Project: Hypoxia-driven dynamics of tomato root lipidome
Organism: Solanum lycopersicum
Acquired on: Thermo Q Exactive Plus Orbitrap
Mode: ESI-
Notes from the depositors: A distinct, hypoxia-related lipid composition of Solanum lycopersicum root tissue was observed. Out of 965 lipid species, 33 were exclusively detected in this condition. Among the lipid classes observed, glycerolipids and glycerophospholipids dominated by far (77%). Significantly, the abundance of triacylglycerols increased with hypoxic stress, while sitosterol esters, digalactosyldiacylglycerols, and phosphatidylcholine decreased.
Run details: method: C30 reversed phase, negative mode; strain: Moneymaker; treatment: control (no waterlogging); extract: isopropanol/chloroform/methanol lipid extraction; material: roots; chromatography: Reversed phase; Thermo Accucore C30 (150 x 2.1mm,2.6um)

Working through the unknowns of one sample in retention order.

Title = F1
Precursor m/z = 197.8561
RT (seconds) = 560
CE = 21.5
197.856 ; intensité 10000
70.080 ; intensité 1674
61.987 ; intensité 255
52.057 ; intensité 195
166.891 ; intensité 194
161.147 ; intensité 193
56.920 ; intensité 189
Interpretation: Reads as inorganic or metal-containing ion. This scan alone may not settle the call.

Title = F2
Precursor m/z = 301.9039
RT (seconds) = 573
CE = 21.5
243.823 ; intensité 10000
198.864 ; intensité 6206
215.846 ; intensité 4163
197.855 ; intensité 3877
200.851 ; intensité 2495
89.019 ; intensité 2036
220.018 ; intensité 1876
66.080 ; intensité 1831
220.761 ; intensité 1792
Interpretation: Reads as inorganic or metal-containing ion.

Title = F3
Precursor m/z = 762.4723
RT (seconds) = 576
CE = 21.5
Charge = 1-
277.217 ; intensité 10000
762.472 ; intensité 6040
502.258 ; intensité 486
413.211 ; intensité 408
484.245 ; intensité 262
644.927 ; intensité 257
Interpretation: Tentatively the lipid PS O-36:7 (C42H70NO9P, [M-H]-).
Fragment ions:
762.472 C42H69NO9P- precursor
502.258 C24H41NO8P-
413.211 C21H34O6P-
277.217 C18H29O2-

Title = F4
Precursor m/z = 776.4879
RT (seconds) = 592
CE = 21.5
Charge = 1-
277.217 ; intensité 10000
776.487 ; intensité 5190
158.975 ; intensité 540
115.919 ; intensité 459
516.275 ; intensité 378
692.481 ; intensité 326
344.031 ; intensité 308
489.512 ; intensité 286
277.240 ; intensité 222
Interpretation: Likely the lipid PE 38:7;O (C43H72NO9P, [M-H]-).
Fragment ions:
776.487 C43H71NO9P- precursor
277.217 C18H29O2-

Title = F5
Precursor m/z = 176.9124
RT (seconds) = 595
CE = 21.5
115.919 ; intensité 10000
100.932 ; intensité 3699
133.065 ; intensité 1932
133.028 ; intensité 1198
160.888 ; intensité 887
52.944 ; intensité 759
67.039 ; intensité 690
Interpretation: Reads as inorganic or metal-containing ion.

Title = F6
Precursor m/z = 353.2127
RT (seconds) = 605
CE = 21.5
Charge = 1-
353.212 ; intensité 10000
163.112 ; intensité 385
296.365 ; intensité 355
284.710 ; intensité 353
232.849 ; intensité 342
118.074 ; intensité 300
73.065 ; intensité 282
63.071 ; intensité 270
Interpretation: Ion formula C23H29O3-; adduct and structure open. This scan alone may not settle the call.

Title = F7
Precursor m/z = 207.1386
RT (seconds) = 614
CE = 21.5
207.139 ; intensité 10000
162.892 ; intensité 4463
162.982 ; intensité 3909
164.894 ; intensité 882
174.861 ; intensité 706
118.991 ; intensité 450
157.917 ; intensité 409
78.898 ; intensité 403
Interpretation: Reads as inorganic or metal-containing ion. The spectrum may be mixed.

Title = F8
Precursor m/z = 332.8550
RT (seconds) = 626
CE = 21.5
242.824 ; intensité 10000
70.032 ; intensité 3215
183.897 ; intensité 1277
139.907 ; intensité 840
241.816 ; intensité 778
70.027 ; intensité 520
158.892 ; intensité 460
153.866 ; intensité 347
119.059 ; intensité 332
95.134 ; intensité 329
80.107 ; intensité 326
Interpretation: Reads as inorganic or metal-containing ion.

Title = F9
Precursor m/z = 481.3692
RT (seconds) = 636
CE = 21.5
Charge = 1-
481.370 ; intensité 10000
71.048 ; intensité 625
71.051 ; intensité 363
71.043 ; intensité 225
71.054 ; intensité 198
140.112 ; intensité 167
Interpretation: Ion formula probably C32H49O3-. This scan alone may not settle the call.

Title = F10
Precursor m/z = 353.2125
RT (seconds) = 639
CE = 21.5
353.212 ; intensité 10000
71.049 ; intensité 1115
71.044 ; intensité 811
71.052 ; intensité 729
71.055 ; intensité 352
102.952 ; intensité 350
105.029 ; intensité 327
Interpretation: Ion formula probably C23H29O3-. This scan alone may not settle the call.

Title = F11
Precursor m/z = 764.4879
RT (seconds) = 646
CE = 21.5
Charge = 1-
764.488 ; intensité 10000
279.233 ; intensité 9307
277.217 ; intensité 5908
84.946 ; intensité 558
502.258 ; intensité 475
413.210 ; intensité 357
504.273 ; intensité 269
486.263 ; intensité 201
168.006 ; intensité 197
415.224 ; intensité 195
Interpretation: Ion formula probably C42H71NO9P-. Another ion of the same compound would help confirm this.
Fragment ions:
764.488 C42H71NO9P- precursor
502.258 C24H41NO8P-
279.233 C18H31O2-
277.217 C18H29O2-

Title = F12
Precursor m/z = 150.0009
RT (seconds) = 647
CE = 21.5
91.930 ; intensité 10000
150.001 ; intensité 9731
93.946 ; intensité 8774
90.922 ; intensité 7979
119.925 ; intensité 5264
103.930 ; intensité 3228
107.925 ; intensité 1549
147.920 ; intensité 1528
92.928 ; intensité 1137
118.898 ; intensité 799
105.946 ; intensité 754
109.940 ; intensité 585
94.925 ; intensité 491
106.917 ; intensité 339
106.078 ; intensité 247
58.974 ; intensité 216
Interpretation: Reads as inorganic or metal-containing ion. The spectrum may be mixed.

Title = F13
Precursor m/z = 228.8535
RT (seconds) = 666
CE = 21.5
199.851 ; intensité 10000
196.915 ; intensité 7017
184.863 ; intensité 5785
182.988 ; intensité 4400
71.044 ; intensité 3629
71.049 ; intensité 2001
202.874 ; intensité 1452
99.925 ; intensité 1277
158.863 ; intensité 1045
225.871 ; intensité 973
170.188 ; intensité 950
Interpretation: Reads as inorganic or metal-containing ion. The spectrum may be mixed.

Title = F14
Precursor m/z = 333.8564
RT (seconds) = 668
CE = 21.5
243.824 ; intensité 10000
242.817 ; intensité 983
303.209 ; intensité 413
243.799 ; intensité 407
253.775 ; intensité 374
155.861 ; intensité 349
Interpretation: Reads as inorganic or metal-containing ion. This scan alone may not settle the call.

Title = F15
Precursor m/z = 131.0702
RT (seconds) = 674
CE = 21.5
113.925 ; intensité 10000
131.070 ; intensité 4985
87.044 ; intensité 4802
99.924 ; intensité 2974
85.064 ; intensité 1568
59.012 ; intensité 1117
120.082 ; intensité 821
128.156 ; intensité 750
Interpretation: No confident match or formula. The spectrum may be mixed.

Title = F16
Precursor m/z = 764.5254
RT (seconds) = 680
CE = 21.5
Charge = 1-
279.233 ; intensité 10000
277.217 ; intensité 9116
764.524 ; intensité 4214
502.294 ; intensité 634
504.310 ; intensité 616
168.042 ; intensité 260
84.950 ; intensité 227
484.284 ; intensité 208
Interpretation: Ion C43H75NO8P-, likely [M-H]- of C43H76NO8P; structure open. Likely class: Glycerophospholipids.
Candidates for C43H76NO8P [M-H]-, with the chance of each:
CCC=CCC=CCC=CCCCCCCCC(=O)OCC(COP(=O)(O)OCCN(C)C)OC(=O)CCCCCCCC=CCC=CCCCCC, p=30%
other, p=70%
Fragment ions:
764.524 C43H75NO8P- precursor
504.310 C25H47NO7P-
502.294 C25H45NO7P-
279.233 C18H31O2-
277.217 C18H29O2-

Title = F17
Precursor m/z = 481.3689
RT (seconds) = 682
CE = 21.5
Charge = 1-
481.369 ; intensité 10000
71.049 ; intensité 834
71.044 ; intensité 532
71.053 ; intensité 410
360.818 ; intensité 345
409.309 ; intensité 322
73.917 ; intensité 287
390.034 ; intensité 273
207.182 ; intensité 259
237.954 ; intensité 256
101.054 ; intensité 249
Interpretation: Ion formula probably C32H49O3-. This scan alone may not settle the call.

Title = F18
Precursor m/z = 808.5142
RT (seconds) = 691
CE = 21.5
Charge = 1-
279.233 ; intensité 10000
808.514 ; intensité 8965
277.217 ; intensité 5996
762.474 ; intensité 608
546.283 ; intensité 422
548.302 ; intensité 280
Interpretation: Likely the lipid PS 38:5 (C44H76NO10P, [M-H]-).
Fragment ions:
808.514 C44H75NO10P- precursor
762.474 C42H69NO9P- (C2H6O lost)
546.283 C26H45NO9P-
279.233 C18H31O2-
277.217 C18H29O2-

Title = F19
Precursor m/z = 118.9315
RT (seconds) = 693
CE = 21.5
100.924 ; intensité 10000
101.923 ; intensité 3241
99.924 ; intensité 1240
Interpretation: Reads as inorganic or metal-containing ion. The spectrum may be mixed.
